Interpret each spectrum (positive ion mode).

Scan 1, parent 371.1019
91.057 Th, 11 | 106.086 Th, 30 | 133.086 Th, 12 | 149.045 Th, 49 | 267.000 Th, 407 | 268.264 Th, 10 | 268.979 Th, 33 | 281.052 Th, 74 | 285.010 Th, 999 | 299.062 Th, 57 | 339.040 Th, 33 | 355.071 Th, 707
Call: Reads as siloxane background ion. This scan alone may not settle the call. Elutes at 521 s.

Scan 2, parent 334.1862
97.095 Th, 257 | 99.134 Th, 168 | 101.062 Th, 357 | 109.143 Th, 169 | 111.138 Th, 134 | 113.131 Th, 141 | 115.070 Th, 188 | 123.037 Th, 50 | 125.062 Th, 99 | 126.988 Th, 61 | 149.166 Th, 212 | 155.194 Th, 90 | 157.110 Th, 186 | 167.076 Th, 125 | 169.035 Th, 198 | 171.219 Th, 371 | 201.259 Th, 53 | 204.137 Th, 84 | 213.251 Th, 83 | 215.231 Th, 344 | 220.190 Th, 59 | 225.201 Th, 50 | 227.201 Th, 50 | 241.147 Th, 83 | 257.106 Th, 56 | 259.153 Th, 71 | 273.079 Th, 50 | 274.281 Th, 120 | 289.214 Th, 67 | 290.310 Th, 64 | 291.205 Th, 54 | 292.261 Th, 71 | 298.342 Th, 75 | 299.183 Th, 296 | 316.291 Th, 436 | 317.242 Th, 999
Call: The ion is C15H28NO7+. This scan alone may not settle the call. Much of the strong signal is not assigned to this ion. Elutes at 580 s.

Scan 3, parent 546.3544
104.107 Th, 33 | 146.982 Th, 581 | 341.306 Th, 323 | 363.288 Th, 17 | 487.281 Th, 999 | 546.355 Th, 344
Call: Probably LPC 18:0, C26H54NO7P, as [M+Na]+. Elutes at 529 s.
Fragment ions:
146.982 C2H5NaO4P+
341.306 C21H41O3+
487.281 C23H45NaO7P+ (loss of C3H9N)
546.355 C26H54NNaO7P+ precursor

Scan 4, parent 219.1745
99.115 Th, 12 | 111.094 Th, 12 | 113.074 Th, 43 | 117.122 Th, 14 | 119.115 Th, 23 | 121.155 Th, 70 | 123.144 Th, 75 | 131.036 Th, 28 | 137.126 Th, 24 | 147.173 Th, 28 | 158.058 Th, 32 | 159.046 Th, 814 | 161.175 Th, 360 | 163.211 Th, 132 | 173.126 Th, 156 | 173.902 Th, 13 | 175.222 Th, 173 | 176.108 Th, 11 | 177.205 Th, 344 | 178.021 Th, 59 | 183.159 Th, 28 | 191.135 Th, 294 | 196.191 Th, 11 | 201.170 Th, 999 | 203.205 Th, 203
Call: The ion is C15H23O+. This scan alone may not settle the call. Much of the strong signal is not assigned to this ion. Elutes at 559 s.

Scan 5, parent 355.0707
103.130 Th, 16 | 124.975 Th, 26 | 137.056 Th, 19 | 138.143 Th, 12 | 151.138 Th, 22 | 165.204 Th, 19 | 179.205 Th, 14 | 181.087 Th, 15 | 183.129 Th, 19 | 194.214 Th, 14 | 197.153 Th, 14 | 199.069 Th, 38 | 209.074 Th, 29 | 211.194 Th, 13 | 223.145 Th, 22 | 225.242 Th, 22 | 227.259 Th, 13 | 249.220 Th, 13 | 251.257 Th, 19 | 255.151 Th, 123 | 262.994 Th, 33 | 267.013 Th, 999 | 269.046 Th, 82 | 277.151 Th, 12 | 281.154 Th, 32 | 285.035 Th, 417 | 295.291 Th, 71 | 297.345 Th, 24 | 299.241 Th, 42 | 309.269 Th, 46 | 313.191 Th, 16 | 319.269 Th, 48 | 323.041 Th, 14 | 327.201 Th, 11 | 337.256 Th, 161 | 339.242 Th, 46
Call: Reads as siloxane background ion. This scan alone may not settle the call. Elutes at 521 s.

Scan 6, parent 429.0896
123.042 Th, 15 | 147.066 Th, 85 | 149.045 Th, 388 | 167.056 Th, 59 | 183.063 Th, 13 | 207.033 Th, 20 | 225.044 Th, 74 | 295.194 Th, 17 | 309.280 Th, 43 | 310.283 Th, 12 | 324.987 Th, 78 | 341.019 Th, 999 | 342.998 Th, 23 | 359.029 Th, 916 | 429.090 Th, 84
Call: Reads as siloxane background ion. Elutes at 566 s.

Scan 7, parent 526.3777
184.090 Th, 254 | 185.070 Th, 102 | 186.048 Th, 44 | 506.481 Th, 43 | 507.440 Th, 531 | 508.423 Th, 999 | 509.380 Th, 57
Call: Ion formula probably C26H55NO7P+. The selected precursor is its M+2 isotope peak. Elutes at 555 s.

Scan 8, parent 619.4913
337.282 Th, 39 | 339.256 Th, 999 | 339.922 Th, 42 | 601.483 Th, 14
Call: Ion formula probably C36H68NaO6+. This scan alone may not settle the call. Elutes at 584 s.

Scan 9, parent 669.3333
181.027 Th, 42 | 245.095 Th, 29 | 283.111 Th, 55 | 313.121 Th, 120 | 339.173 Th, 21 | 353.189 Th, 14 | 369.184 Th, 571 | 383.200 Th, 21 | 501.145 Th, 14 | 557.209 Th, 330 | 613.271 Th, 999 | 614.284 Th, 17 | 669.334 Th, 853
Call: Candidate ion formulas, none certain: C34H55O9P2+ (97% of fragment height). Losses from the precursor: C4H8 to 613.271. Elutes at 527 s.

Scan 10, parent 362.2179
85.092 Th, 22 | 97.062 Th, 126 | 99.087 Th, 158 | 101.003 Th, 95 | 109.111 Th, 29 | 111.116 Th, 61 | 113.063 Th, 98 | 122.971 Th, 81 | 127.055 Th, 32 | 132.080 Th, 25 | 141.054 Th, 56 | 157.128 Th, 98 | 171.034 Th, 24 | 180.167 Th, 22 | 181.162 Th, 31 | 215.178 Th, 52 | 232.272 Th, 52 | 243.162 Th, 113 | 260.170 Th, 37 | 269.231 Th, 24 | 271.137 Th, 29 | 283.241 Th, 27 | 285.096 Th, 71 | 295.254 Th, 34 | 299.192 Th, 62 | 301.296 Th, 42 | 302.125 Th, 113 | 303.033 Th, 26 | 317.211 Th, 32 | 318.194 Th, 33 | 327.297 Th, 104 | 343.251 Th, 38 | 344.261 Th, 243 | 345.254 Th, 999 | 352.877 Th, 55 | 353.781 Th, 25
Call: The ion is C17H32NO7+. This scan alone may not settle the call. Elutes at 543 s.

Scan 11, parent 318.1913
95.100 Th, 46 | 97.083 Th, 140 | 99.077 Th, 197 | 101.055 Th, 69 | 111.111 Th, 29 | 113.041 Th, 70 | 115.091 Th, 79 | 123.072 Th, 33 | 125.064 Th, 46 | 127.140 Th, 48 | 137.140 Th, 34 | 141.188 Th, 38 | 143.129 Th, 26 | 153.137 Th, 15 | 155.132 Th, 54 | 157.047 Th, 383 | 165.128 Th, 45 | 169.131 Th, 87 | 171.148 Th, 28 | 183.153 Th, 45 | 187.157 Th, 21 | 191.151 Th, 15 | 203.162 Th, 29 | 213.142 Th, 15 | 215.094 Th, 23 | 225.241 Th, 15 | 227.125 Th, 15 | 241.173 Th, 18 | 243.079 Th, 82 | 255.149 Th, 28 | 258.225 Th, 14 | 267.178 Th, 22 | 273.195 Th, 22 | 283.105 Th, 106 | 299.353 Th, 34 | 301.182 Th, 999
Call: The ion is C15H28NO6+. This scan alone may not settle the call. Much of the strong signal is not assigned to this ion. Elutes at 519 s.

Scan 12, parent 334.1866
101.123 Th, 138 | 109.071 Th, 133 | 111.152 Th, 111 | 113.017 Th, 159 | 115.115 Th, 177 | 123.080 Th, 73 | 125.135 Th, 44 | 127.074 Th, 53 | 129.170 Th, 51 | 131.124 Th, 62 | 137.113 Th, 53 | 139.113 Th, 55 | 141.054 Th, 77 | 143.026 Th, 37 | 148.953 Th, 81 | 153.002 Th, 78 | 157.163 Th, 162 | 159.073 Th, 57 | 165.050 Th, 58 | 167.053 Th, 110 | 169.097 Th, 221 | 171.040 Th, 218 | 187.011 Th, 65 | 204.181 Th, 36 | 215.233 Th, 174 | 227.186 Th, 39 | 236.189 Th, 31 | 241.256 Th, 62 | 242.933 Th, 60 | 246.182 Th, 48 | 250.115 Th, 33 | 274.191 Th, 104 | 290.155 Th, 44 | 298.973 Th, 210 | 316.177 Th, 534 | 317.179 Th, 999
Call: Losses from the precursor: H2O to 316.177. Elutes at 560 s.

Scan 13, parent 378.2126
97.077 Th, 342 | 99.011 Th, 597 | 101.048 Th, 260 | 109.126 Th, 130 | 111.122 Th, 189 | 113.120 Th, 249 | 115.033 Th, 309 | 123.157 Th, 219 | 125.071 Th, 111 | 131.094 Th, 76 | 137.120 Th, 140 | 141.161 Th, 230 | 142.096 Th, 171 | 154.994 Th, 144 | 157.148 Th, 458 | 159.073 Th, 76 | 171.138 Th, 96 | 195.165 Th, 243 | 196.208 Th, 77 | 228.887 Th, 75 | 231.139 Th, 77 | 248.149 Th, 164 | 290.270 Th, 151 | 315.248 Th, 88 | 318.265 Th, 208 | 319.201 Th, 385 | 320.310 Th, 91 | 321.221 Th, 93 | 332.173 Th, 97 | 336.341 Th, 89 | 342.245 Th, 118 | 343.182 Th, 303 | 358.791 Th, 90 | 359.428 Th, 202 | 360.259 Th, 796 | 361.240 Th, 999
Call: Ion formula probably C17H32NO8+. This scan alone may not settle the call. Much of the strong signal is not assigned to this ion. Elutes at 517 s.

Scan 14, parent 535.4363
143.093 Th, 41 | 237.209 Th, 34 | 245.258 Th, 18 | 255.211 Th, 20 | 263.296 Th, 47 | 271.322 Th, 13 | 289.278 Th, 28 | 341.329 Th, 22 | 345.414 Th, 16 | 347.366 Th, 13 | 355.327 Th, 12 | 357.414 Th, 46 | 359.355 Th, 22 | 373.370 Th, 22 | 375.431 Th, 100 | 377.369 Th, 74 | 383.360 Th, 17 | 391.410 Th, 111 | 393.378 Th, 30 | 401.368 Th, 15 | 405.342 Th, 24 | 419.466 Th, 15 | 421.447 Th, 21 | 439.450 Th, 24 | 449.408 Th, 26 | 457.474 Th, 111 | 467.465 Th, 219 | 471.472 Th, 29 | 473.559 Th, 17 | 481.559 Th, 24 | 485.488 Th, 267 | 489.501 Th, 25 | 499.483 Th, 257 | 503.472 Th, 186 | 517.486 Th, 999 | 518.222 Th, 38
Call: Ion formula probably C33H59O5+. This scan alone may not settle the call. Much of the strong signal is not assigned to this ion. Elutes at 574 s.

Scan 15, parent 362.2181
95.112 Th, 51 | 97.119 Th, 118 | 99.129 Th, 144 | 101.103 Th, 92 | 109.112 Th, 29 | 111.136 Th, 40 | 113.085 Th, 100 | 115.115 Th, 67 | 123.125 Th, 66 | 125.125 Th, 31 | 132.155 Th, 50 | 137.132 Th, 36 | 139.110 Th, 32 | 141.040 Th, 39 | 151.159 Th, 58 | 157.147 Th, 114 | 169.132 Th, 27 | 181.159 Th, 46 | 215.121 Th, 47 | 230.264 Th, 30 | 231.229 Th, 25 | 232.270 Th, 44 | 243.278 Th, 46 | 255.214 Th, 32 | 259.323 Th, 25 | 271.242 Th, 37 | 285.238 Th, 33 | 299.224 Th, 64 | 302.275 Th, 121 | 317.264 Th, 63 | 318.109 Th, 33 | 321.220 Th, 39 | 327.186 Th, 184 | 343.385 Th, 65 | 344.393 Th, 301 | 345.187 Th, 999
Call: The ion is C17H32NO7+. This scan alone may not settle the call. Elutes at 563 s.

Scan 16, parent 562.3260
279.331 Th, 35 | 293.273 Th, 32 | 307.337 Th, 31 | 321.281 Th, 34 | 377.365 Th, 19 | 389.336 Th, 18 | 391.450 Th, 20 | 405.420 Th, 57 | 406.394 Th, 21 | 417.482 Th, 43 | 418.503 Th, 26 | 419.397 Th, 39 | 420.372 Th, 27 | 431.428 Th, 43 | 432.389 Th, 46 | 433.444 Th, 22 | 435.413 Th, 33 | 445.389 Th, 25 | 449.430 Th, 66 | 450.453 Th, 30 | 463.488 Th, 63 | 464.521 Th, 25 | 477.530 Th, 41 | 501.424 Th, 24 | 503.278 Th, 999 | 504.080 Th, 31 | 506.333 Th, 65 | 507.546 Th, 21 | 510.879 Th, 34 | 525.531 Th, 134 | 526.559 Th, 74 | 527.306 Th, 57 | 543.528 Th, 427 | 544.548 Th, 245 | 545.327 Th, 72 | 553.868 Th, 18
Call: A weak lead: LPC 18:0, C26H54NO7P, [M+K]+. This scan alone may not settle the call. Elutes at 553 s.

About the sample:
Organism or sample type: Homo sapiens
Acquired on: LTQ Velos ETD
Method: LC-MS/MS lipidomics positive mode
Clinical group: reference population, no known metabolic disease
Material: blood plasma
Data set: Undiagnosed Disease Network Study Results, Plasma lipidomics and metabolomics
